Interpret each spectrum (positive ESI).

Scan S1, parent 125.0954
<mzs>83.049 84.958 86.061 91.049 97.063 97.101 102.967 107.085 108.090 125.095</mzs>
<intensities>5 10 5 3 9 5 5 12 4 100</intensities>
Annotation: The ion is C8H13O+. A better scan would help confirm this. Elutes at 55 s.

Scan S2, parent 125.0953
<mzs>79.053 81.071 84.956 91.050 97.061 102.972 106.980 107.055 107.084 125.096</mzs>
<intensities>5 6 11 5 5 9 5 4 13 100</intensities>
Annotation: The ion is C8H13O+. A better scan would help confirm this. Elutes at 56 s.

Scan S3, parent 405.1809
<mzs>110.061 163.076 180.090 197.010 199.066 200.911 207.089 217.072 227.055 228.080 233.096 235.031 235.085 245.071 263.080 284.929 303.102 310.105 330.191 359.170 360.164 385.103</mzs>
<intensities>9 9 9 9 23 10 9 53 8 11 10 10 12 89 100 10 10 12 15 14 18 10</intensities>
<label>"C6H8NO+" "C10H11O2+" "" "" "" "" "" "C12H11NO3+•" "" "C17H10N+ (C7H15NO4 lost)" "C17H13O+ (C7H12N2O3 lost)" "" "C15H11N2O+ (C9H14O3 lost)" "C16H9N2O+ (C8H16O3 lost)" "C16H11N2O2+ (C8H14O2 lost)" "" "C20H15O3+ (C4H10N2O lost)" "" "" "" "" ""</label>
Annotation: Best ion formula, uncertain: C24H25N2O4+. A better scan would help confirm this. Elutes at 58 s.

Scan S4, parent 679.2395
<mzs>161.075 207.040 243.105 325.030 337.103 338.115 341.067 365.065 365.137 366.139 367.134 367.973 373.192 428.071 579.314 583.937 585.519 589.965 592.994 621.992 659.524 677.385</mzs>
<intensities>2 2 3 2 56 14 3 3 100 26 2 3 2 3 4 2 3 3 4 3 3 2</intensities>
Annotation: Best ion formula, uncertain: C35H35N8O5S+. A better scan would help confirm this. Elutes at 76 s.
Possible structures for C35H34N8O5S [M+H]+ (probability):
  [C-]#[N+]C(=Cc1cc2c(s1)-c1ccc(N(C)CCOC(=O)NCc3ccc(COc4nc(N)nc5nc[nH]c45)cc3)cc1C2(C)C)C(=O)OC 0.20
  COC(=O)C(C#N)=Cc1cc2c(s1)-c1ccc(N(C)CCOC(=O)NCc3ccc(COc4nc(N)nc5nc[nH]c45)cc3)cc1C2(C)C 0.09
  none of these 0.71

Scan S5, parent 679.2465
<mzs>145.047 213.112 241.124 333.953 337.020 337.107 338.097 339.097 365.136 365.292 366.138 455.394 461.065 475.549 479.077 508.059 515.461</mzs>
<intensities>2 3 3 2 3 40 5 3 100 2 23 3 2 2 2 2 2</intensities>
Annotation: Best ion formula, uncertain: C35H35N8O5S+. A better scan would help confirm this. Elutes at 78 s.
Possible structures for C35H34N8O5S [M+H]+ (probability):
  [C-]#[N+]C(=Cc1cc2c(s1)-c1ccc(N(C)CCOC(=O)NCc3ccc(COc4nc(N)nc5nc[nH]c45)cc3)cc1C2(C)C)C(=O)OC 0.20
  COC(=O)C(C#N)=Cc1cc2c(s1)-c1ccc(N(C)CCOC(=O)NCc3ccc(COc4nc(N)nc5nc[nH]c45)cc3)cc1C2(C)C 0.09
  none of these 0.71

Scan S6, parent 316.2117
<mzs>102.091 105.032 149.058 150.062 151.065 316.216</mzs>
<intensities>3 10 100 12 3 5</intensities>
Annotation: The ion is C16H30NO5+. A better scan would help confirm this. Elutes at 87 s.

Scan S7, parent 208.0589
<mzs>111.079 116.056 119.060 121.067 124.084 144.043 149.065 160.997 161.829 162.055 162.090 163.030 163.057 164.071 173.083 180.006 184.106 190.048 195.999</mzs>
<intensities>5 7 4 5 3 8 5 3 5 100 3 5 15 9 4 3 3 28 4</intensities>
<label>"" "" "" "" "" "" "" "" "" "C9H8NO2+ (CH2O2 lost)" "" "" "" "C9H10NO2+ (CO2 lost)" "" "" "" "" ""</label>
Annotation: Ion C10H10NO4+, likely [M+H]+ of C10H9NO4; structure open. A better scan would help confirm this. Elutes at 87 s.
Possible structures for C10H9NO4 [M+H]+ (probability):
  2-(6-hydroxy-2-oxo-1,3-dihydroindol-3-yl)acetic acid, O=C(O)CC1C(=O)Nc2cc(O)ccc21 0.06
  2-(7-hydroxy-2-oxo-1,3-dihydroindol-3-yl)acetic acid, O=C(O)CC1C(=O)Nc2c(O)cccc21 0.06
  2-(5-hydroxy-2-oxo-1,3-dihydroindol-3-yl)acetic acid, O=C(O)CC1C(=O)Nc2ccc(O)cc21 (in silico) 0.04
  none of these 0.84

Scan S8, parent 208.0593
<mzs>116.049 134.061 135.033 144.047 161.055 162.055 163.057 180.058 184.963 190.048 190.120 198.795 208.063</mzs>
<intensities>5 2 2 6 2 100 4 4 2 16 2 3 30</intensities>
<label>"C8H6N+ (C2H4O4 lost)" "" "" "" "" "C9H8NO2+ (CH2O2 lost)" "" "" "" "" "" "" "C10H10NO4+ (precursor)"</label>
Annotation: Ion C10H10NO4+, likely [M+H]+ of C10H9NO4; structure open. A better scan would help confirm this. Elutes at 88 s.

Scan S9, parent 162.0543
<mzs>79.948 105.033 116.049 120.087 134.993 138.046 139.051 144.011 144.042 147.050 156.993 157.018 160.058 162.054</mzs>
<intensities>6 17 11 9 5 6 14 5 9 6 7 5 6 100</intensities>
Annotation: Ion C9H8NO2+, likely [M+H]+ of C9H7NO2; structure open. Elutes at 89 s.

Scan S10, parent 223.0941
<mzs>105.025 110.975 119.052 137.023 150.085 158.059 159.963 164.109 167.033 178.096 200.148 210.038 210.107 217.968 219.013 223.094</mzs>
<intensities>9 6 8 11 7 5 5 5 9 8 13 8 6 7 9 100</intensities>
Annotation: Best ion formula, uncertain: C10H16NaO4+. A better scan would help confirm this. Elutes at 89 s.

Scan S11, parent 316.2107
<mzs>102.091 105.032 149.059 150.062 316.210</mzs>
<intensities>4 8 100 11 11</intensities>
<label>"C5H12NO+" "" "C9H9O2+ (C7H21NO3 lost)" "" "C16H30NO5+ (precursor)"</label>
Annotation: Best ion formula, uncertain: C16H30NO5+. A better scan would help confirm this. Elutes at 90 s.

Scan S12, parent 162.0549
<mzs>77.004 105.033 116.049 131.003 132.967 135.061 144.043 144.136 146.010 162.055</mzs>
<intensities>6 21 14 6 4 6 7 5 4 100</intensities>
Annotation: Ion C9H8NO2+, likely [M+H]+ of C9H7NO2; structure open. Elutes at 92 s.

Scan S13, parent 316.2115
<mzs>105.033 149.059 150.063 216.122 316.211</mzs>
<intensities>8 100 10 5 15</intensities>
<label>"C7H5O+" "C9H9O2+ (C7H21NO3 lost)" "" "C10H18NO4+ (C6H12O lost)" "C16H30NO5+ (precursor)"</label>
Annotation: The ion is C16H30NO5+. A better scan would help confirm this. Elutes at 92 s.

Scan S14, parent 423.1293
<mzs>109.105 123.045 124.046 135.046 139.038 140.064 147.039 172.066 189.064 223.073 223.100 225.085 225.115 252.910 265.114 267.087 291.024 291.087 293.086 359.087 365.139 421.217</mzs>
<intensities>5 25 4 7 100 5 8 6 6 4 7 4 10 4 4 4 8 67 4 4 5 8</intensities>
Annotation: The ion is C20H23O10+. Elutes at 92 s.

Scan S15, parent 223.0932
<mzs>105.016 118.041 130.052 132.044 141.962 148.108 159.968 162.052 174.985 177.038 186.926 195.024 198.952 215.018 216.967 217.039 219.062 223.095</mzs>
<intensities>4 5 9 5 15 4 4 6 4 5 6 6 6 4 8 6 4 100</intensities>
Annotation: Best ion formula, uncertain: C10H16NaO4+. A better scan would help confirm this. Elutes at 93 s.

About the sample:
Organism: Homo sapiens
Instrument: maXis
Material: feces
Title: Danone fermentation study
